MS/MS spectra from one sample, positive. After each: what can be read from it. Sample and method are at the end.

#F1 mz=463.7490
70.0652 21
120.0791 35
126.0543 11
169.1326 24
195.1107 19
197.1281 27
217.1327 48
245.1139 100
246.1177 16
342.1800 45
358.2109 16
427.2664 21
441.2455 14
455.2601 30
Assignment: Low-mass fragments fit 70.0652 C4H8N+. Often a marker: 70.0652 (proline immonium); isomers are possible. Formula: undetermined. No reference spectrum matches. Observed at 4.1 min.

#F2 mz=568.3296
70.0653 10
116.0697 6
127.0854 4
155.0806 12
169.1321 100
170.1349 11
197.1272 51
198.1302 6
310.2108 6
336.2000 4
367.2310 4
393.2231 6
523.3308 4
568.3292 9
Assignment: Low-mass fragments fit 116.0697 C5H10NO2+, 70.0653 C4H8N+. Formula: undetermined. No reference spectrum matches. Observed at 4.2 min.

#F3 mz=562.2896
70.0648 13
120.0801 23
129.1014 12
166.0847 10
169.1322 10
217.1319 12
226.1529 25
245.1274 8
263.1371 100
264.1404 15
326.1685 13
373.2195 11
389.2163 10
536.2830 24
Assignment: Low-mass fragments fit 120.0801 C8H10N+, 70.0648 C4H8N+. Often a marker: 120.0801 (phenylalanine immonium); isomers are possible. Formula: undetermined. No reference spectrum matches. Observed at 4.2 min.

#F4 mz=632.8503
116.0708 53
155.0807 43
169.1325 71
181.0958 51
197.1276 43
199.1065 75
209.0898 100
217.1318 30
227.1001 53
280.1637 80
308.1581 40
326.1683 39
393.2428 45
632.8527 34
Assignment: Low-mass fragments fit 116.0708 C5H10NO2+. Formula: undetermined. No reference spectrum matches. Observed at 4.2 min.

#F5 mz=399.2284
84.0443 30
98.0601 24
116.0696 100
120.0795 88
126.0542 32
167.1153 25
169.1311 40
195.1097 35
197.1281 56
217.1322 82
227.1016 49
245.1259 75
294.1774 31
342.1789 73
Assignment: Low-mass fragments fit 84.0443 C4H6NO+. Often a marker: 84.0443 (glutamate or glutamine fragment); isomers are possible. Formula: undetermined. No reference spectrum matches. Observed at 4.2 min.

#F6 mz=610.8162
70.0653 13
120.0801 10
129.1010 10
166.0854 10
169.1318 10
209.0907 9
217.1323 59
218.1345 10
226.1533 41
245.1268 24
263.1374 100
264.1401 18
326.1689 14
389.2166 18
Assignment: Low-mass fragments fit 120.0801 C8H10N+, 70.0653 C4H8N+. Formula: undetermined. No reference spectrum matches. Observed at 4.3 min.

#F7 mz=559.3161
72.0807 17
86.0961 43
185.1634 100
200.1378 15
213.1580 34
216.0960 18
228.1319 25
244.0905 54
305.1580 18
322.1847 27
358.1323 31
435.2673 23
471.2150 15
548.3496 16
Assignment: Low-mass fragments fit 86.0961 C5H12N+, 72.0807 C4H10N+. Often a marker: 86.0961 (leucine or isoleucine immonium); isomers are possible. Formula: undetermined. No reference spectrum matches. Observed at 4.3 min.

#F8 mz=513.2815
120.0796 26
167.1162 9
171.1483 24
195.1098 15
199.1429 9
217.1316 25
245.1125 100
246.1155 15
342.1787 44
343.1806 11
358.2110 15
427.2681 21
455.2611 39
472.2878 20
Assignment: Formula: undetermined. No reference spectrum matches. Observed at 4.3 min.

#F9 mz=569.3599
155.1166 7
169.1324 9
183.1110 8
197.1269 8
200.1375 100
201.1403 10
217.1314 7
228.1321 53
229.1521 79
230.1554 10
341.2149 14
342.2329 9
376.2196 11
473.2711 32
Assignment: Formula: undetermined. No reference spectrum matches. Observed at 4.4 min.

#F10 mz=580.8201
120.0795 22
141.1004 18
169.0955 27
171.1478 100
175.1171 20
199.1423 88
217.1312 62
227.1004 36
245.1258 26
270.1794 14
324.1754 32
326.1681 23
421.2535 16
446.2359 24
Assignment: Formula: undetermined. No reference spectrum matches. Observed at 4.4 min.

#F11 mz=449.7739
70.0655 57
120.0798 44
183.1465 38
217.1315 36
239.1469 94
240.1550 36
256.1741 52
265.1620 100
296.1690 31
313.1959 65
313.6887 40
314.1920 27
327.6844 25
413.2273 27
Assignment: Low-mass fragments fit 70.0655 C4H8N+. Often a marker: 70.0655 (proline immonium); isomers are possible. Formula: undetermined. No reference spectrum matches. Observed at 4.4 min.

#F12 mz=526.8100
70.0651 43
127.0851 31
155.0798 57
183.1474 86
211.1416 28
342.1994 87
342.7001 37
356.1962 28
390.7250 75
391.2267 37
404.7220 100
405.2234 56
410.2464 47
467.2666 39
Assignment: Low-mass fragments fit 70.0651 C4H8N+. Often a marker: 70.0651 (proline immonium); isomers are possible. Formula: undetermined. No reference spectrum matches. Observed at 4.4 min.

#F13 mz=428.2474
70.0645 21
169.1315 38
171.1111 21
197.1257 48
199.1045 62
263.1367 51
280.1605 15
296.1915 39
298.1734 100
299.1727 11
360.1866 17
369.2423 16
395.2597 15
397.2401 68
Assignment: Losses from the precursor: C5H8 to 360.1866. Low-mass fragments fit 70.0645 C4H8N+. Often a marker: 70.0645 (proline immonium); isomers are possible. Formula: undetermined. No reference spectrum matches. Observed at 4.4 min.

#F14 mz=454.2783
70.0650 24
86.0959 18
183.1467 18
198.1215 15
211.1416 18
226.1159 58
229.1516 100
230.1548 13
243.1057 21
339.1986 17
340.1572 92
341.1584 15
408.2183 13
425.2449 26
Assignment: Low-mass fragments fit 86.0959 C5H12N+, 70.0650 C4H8N+. Often a marker: 86.0959 (leucine or isoleucine immonium), 70.0650 (proline immonium); isomers are possible. Formula: undetermined. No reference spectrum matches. Observed at 4.6 min.

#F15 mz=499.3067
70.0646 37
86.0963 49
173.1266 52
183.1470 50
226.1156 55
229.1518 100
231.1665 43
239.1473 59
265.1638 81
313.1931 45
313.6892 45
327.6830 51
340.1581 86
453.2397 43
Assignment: Low-mass fragments fit 86.0963 C5H12N+, 70.0646 C4H8N+. Often a marker: 86.0963 (leucine or isoleucine immonium), 70.0646 (proline immonium); isomers are possible. Formula: undetermined. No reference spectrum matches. Observed at 4.6 min.

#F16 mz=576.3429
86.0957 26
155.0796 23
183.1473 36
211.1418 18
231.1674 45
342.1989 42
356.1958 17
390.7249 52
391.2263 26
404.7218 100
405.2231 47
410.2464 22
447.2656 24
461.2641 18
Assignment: Low-mass fragments fit 86.0957 C5H12N+. Often a marker: 86.0957 (leucine or isoleucine immonium); isomers are possible. Formula: undetermined. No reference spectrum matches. Observed at 4.6 min.

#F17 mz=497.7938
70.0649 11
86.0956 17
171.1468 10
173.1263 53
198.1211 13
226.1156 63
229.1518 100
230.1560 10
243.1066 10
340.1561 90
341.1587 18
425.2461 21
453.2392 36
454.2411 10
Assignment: Low-mass fragments fit 86.0956 C5H12N+, 70.0649 C4H8N+. Often a marker: 86.0956 (leucine or isoleucine immonium); isomers are possible. Formula: undetermined. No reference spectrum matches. Observed at 4.6 min.

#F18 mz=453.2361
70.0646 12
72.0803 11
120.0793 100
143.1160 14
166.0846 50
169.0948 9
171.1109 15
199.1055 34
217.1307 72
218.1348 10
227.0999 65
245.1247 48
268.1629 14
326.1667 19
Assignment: Low-mass fragments fit 72.0803 C4H10N+, 70.0646 C4H8N+. Formula: undetermined. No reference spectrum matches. Observed at 4.6 min.

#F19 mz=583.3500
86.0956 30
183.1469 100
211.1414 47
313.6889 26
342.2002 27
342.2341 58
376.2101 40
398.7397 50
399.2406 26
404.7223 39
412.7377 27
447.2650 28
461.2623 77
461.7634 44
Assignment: Low-mass fragments fit 86.0956 C5H12N+. Often a marker: 86.0956 (leucine or isoleucine immonium); isomers are possible. Formula: undetermined. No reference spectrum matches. Observed at 4.6 min.

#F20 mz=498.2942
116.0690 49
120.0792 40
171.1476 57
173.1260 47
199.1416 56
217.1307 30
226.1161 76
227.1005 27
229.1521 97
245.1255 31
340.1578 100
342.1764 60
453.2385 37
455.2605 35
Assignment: Losses from the precursor: C2H7N to 453.2385. Formula: undetermined. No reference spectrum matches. Observed at 4.6 min.

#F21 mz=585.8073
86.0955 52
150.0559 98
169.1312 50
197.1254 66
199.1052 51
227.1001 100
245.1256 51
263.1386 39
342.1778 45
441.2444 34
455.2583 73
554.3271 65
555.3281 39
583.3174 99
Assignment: Formula: undetermined. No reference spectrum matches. Observed at 4.7 min.

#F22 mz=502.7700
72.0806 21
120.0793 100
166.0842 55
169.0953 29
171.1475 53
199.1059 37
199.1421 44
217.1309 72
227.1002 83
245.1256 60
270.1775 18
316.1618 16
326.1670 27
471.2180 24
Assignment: Low-mass fragments fit 72.0806 C4H10N+. Formula: undetermined. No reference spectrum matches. Observed at 4.7 min.

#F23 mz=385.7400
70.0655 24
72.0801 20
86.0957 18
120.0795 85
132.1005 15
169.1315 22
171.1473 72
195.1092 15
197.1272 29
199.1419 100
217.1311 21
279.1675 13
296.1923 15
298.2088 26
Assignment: Low-mass fragments fit 86.0957 C5H12N+, 72.0801 C4H10N+, 70.0655 C4H8N+. Often a marker: 86.0957 (leucine or isoleucine immonium), 70.0655 (proline immonium); isomers are possible. Formula: undetermined. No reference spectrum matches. Observed at 4.8 min.

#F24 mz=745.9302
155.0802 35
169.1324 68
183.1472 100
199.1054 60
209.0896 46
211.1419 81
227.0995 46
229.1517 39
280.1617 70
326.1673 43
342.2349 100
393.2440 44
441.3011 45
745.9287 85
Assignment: Formula: undetermined. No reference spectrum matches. Observed at 4.8 min.

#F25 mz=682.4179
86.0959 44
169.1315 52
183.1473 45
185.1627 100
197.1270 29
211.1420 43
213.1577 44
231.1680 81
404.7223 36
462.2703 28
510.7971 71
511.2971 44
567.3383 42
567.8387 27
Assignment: Low-mass fragments fit 86.0959 C5H12N+. Often a marker: 86.0959 (leucine or isoleucine immonium); isomers are possible. Formula: undetermined. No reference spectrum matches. Observed at 4.8 min.

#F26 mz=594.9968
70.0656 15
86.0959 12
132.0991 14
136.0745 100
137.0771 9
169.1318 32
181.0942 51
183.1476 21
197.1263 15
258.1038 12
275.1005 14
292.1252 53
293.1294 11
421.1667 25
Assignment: Low-mass fragments fit 86.0959 C5H12N+, 70.0656 C4H8N+. Formula: undetermined. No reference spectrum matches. Observed at 4.8 min.

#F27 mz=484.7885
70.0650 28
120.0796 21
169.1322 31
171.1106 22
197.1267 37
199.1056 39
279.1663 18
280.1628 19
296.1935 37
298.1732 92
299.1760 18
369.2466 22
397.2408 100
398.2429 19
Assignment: Low-mass fragments fit 70.0650 C4H8N+. Often a marker: 70.0650 (proline immonium); isomers are possible. Formula: undetermined. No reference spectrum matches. Observed at 4.9 min.

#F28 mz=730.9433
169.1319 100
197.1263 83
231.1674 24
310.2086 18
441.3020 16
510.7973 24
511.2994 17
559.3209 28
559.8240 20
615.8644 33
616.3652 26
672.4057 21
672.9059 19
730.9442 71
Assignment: Formula: undetermined. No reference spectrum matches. Observed at 4.9 min.

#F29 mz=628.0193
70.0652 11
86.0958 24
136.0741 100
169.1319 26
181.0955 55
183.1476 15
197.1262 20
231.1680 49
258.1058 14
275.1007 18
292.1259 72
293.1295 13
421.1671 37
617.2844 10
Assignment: Low-mass fragments fit 86.0958 C5H12N+, 70.0652 C4H8N+. Often a marker: 86.0958 (leucine or isoleucine immonium); isomers are possible. Formula: undetermined. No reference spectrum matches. Observed at 4.9 min.

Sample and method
Source given for the study: food fermentation metagenome
Instrument: maXis
Preparation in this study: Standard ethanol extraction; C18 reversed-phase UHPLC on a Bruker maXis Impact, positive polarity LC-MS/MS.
This injection: method: C18 RP-UHPLC, positive, maXis Impact; extract: ethanol; food category: Cheese_sheep_semi_hard_or_soft; material: tomme brulee cheese
Project: GFOP - Food - Plate7 cheese
Tags: Global FoodOmics Food cheese untargeted
